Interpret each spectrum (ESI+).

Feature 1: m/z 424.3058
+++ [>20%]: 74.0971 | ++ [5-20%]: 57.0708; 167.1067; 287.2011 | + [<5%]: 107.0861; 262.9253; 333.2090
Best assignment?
Best ion formula, uncertain: C24H42NO5+. Confidence 0.68. RT 8.6 min.
Peak formulas, by exact mass: 167.1067 C10H15O2+; 107.0861 C8H11+; 74.0971 C4H12N+; 57.0708 C4H9+

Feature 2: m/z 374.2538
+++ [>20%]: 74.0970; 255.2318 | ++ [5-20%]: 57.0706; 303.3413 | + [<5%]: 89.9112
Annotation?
Best ion formula, uncertain: C19H36NO6+. Confidence 0.83. RT 8.6 min.
Peak formulas, by exact mass: 255.2318 C16H31O2+; 74.0970 C4H12N+; 57.0706 C4H9+

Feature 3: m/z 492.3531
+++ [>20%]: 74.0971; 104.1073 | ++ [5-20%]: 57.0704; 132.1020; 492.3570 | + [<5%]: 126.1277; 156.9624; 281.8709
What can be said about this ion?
Tentative formulas, best first: C25H50NO8+, score 0.89. By mass alone: 132.1020 C6H14NO2+, 104.1073 C5H14NO+, 74.0971 C4H12N+, 57.0704 C4H9+. Often a marker: 104.1073 (choline); isomers are possible. RT 8.6 min.

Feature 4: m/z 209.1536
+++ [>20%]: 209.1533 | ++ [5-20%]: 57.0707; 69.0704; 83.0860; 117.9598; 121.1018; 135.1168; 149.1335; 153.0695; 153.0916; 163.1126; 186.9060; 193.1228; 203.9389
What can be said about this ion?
Best ion formula, uncertain: C13H21O2+. Confidence 0.81. RT 8.6 min.
Peak formulas, by exact mass: 209.1533 C13H21O2+ precursor; 193.1228 C12H17O2+ loss of CH4; 163.1126 C11H15O+ loss of C2H6O; 153.0916 C9H13O2+ loss of C4H8; 149.1335 C11H17+ loss of C2H4O2; 135.1168 C10H15+ loss of C3H6O2; 121.1018 C9H13+ loss of C4H8O2; 83.0860 C6H11+; 69.0704 C5H9+; 57.0707 C4H9+

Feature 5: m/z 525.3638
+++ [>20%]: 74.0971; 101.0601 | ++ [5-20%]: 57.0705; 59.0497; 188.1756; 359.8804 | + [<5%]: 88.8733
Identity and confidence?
By mass alone: 101.0601 C5H9O2+, 59.0497 C3H7O+, 57.0705 C4H9+. RT 8.7 min.

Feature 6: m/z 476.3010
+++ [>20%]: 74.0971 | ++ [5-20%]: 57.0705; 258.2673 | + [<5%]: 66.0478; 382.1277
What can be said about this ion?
Best ion formula, uncertain: C27H42NO6+. Confidence 0.60. RT 8.7 min.
Peak formulas, by exact mass: 74.0971 C4H12N+; 57.0705 C4H9+

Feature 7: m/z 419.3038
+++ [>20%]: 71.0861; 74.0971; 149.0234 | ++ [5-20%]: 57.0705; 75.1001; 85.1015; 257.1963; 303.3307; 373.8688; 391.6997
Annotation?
Tentative formulas, best first: C22H44ClN2O3+, score 0.10. By mass alone: 149.0234 C8H5O3+, 85.1015 C6H13+, 74.0971 C4H12N+, 71.0861 C5H11+. Often a marker: 149.0234 (phthalate); isomers are possible. RT 8.7 min.

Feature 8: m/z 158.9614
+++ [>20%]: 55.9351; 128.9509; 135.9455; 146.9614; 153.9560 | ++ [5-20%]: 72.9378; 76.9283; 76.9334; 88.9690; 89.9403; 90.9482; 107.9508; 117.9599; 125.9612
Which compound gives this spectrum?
Reads as inorganic or metal-containing ion. Confidence 0.80. RT 8.7 min.

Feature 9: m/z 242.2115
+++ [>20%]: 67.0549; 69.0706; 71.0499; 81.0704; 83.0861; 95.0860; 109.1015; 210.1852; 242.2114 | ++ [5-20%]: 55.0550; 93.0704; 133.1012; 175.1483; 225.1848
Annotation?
Ion C14H28NO2+, likely [M+H]+ of C14H27NO2; structure open. Confidence 0.75. RT 8.7 min.
Possible structures for C14H27NO2 [M+H]+ (probability): methyl (Z)-13-aminotridec-8-enoate, COC(=O)CCCCCCC=CCCCCN: 41%; something else: 59%
Peak formulas, by exact mass: 242.2114 C14H28NO2+ precursor; 225.1848 C14H25O2+ loss of NH3; 210.1852 C13H24NO+ loss of CH4O; 175.1483 C13H19+ loss of CH9NO2; 133.1012 C10H13+; 109.1015 C8H13+; 95.0860 C7H11+; 93.0704 C7H9+; 83.0861 C6H11+; 81.0704 C6H9+; 71.0499 C4H7O+; 69.0706 C5H9+; 67.0549 C5H7+; 55.0550 C4H7+

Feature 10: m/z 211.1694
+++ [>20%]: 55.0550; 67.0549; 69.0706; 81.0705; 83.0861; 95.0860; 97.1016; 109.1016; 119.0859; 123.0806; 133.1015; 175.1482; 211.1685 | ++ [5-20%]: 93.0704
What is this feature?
Probably FA 13:1;O, C13H24O3, as [M+H-H2O]+. Confidence 0.74. RT 8.7 min.
Peak formulas, by exact mass: 211.1685 C13H23O2+ precursor; 175.1482 C13H19+ loss of 2 H2O; 133.1015 C10H13+ loss of C3H10O2; 123.0806 C8H11O+ loss of C5H12O; 109.1016 C8H13+; 97.1016 C7H13+; 95.0860 C7H11+; 93.0704 C7H9+; 83.0861 C6H11+; 81.0705 C6H9+; 69.0706 C5H9+; 67.0549 C5H7+; 55.0550 C4H7+

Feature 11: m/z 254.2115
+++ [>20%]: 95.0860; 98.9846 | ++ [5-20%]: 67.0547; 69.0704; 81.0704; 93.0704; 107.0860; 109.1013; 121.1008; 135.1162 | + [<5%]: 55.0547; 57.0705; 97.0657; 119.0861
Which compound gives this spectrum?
The ion is C15H28NO2+. Much of the strong signal is not assigned to this ion. RT 8.7 min.

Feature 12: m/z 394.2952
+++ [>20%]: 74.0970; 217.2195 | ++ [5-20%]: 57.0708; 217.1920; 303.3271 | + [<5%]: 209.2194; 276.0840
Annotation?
The ion is C23H40NO4+. A better scan would help confirm this. Confidence 0.98. RT 8.7 min.
Peak formulas, by exact mass: 74.0970 C4H12N+; 57.0708 C4H9+

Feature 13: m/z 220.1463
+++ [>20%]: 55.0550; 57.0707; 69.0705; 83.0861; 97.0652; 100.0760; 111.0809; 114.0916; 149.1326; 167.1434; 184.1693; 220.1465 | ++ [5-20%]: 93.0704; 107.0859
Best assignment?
Precursor loses HCl to 184.1693. By mass alone: 167.1434 C11H19O+, 149.1326 C11H17+, 114.0916 C6H12NO+, 111.0809 C7H11O+, 107.0859 C8H11+, 100.0760 C5H10NO+, 97.0652 C6H9O+, 93.0704 C7H9+, 83.0861 C6H11+, 69.0705 C5H9+. RT 8.8 min.

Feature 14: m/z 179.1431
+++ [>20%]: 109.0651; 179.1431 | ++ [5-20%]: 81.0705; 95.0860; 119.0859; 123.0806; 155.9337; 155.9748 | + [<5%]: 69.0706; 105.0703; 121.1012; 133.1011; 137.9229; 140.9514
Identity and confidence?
Ion C12H19O+, likely [M+H]+ of C12H18O; structure open. Confidence 0.84. RT 8.8 min.
Peak formulas, by exact mass: 179.1431 C12H19O+ precursor; 133.1011 C10H13+ loss of C2H6O; 123.0806 C8H11O+ loss of C4H8; 121.1012 C9H13+ loss of C3H6O; 119.0859 C9H11+ loss of C3H8O; 109.0651 C7H9O+ loss of C5H10; 105.0703 C8H9+ loss of C4H10O; 95.0860 C7H11+ loss of C5H8O; 81.0705 C6H9+ loss of C6H10O; 69.0706 C5H9+

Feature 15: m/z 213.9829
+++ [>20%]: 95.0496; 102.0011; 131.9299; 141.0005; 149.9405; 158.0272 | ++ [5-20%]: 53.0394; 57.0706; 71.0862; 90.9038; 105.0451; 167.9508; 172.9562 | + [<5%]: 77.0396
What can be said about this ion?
Reads as inorganic or metal-containing ion. A better scan would help confirm this. Confidence 0.78. RT 8.8 min.

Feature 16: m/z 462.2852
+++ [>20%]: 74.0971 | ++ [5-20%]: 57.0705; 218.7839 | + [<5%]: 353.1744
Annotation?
Best ion formula, uncertain: C26H40NO6+. A better scan would help confirm this. Confidence 0.73. RT 8.8 min.
Peak formulas, by exact mass: 74.0971 C4H12N+; 57.0705 C4H9+

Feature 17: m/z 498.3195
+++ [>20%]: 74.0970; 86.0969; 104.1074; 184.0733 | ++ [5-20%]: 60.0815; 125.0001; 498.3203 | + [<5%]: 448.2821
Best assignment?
A weak lead: LPC 15:0;O, C23H48NO8P, [M+H]+. Confidence 0.86. RT 8.8 min.
Peak formulas, by exact mass: 498.3203 C23H49NO8P+ precursor; 184.0733 C5H15NO4P+; 125.0001 C2H6O4P+; 104.1074 C5H14NO+; 86.0969 C5H12N+; 74.0970 C4H12N+; 60.0815 C3H10N+

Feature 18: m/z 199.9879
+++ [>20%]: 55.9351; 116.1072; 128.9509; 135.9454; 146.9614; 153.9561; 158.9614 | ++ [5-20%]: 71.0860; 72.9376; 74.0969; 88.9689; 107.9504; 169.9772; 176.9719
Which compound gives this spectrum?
Reads as inorganic or metal-containing ion. Confidence 0.80. RT 8.8 min.

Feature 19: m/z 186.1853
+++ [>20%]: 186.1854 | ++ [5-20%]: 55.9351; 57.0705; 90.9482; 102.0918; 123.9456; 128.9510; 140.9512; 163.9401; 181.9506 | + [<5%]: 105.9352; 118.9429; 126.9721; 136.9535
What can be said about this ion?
The ion is C11H24NO+. RT 8.8 min.

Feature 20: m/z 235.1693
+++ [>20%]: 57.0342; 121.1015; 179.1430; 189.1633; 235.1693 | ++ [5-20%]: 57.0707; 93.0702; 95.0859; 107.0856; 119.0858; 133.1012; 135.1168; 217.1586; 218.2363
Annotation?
Ion C15H23O2+, likely [M+H]+ of C15H22O2; structure open. Confidence 0.87. RT 8.8 min.
Peak formulas, by exact mass: 235.1693 C15H23O2+ precursor; 217.1586 C15H21O+ loss of H2O; 189.1633 C14H21+ loss of CH2O2; 179.1430 C12H19O+ loss of C3H4O; 135.1168 C10H15+; 133.1012 C10H13+; 121.1015 C9H13+; 119.0858 C9H11+; 107.0856 C8H11+; 95.0859 C7H11+; 93.0702 C7H9+; 57.0707 C4H9+; 57.0342 C3H5O+

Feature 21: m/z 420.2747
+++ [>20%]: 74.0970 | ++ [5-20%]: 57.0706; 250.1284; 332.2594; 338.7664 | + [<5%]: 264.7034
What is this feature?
Best ion formula, uncertain: C24H38NO5+. Confidence 0.51. RT 8.9 min.
Possible structures for C24H37NO5 [M+H]+ (probability): CCOC(Cc1ccc(OC(C)C(=O)N(CC(C)C)C2CCCCC2)cc1)C(=O)O: 11%; something else: 89%
Peak formulas, by exact mass: 332.2594 C21H34NO2+ loss of C3H4O3; 74.0970 C4H12N+; 57.0706 C4H9+

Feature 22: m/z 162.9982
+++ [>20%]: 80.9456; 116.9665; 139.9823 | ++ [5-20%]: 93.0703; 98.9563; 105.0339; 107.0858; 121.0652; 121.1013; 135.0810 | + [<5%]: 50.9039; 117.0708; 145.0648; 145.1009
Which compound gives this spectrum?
Reads as inorganic or metal-containing ion. A better scan would help confirm this. Confidence 0.78. RT 8.9 min.

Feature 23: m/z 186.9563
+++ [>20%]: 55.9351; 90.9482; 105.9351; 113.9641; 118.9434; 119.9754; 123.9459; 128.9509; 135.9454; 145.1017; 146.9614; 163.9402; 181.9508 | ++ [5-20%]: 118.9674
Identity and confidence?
Reads as inorganic or metal-containing ion. Confidence 0.80. RT 8.9 min.

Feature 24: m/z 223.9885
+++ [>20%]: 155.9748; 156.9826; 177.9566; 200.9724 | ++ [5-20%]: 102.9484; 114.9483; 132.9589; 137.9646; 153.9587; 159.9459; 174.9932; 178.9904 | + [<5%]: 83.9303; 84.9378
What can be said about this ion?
Reads as inorganic or metal-containing ion. Confidence 0.80. RT 8.9 min.

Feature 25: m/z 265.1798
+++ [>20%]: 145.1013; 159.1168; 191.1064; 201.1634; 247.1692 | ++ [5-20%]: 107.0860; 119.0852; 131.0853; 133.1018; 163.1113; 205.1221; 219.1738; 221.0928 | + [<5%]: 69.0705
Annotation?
Ion C16H25O3+, likely [M+H]+ of C16H24O3; structure open. Confidence 0.89. RT 8.9 min.
Peak formulas, by exact mass: 247.1692 C16H23O2+ loss of H2O; 205.1221 C13H17O2+ loss of C3H8O; 201.1634 C15H21+ loss of CH2O2 + H2O; 191.1064 C12H15O2+ loss of C4H10O; 163.1113 C11H15O+; 159.1168 C12H15+; 145.1013 C11H13+; 133.1018 C10H13+; 131.0853 C10H11+; 119.0852 C9H11+; 107.0860 C8H11+; 69.0705 C5H9+

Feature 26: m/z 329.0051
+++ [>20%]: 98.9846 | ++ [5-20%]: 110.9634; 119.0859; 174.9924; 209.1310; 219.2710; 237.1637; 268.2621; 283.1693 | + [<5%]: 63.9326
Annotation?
Best ion formula, uncertain: C9H19Cl3O4P+. The selected precursor is its M+2 isotope peak. RT 8.9 min.

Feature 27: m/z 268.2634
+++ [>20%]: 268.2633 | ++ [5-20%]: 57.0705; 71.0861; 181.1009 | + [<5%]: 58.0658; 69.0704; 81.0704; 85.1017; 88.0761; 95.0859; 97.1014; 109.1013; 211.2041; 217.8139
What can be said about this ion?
The ion is C17H34NO+. Confidence 1.00. RT 9.0 min.
Possible structures for C17H35NO2 [M+H-H2O]+ (probability): N-(2-hydroxypropyl)tetradecanamide, CCCCCCCCCCCCCC(=O)NCC(C)O: 16%; something else: 84%
Peak formulas, by exact mass: 268.2633 C17H34NO+ precursor; 109.1013 C8H13+; 97.1014 C7H13+; 95.0859 C7H11+; 88.0761 C4H10NO+; 85.1017 C6H13+; 81.0704 C6H9+; 71.0861 C5H11+; 69.0704 C5H9+; 58.0658 C3H8N+; 57.0705 C4H9+

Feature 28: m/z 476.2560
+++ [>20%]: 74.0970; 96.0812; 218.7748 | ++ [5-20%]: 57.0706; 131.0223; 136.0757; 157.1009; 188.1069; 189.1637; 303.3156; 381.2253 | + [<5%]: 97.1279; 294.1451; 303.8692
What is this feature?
By mass alone: 136.0757 C8H10NO+, 96.0812 C6H10N+, 74.0970 C4H12N+. RT 9.0 min.

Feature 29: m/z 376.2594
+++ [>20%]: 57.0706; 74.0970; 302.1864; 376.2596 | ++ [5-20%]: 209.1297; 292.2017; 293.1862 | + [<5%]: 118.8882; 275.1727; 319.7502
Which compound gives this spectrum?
[M+H]+ of C21H33N3O3; best candidate, uncertain: CC(C)(C)C(=O)Nc1cc(NC(=O)C(C)(C)C)cc(NC(=O)C(C)(C)C)c1. Confidence 0.52. RT 9.0 min.
Possible structures for C21H33N3O3 [M+H]+ (probability): CC(C)(C)C(=O)Nc1cc(NC(=O)C(C)(C)C)cc(NC(=O)C(C)(C)C)c1: 52%; N-[3,5-bis(2-methylbutanoylamino)phenyl]-2-methylbutanamide, CCC(C)C(=O)Nc1cc(NC(=O)C(C)CC)cc(NC(=O)C(C)CC)c1: 9%; something else: 39%
Peak formulas, by exact mass: 376.2596 C21H34N3O3+ precursor; 302.1864 C17H24N3O2+ loss of C4H10O; 293.1862 C16H25N2O3+ loss of C5H9N; 209.1297 C11H17N2O2+; 74.0970 C4H12N+; 57.0706 C4H9+

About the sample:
Source given for the study: environmental samples
Acquired on: Q Exactive
Setting: shipboard incubation experiment
Method: LC-MS/MS positive mode, Q Exactive
Material: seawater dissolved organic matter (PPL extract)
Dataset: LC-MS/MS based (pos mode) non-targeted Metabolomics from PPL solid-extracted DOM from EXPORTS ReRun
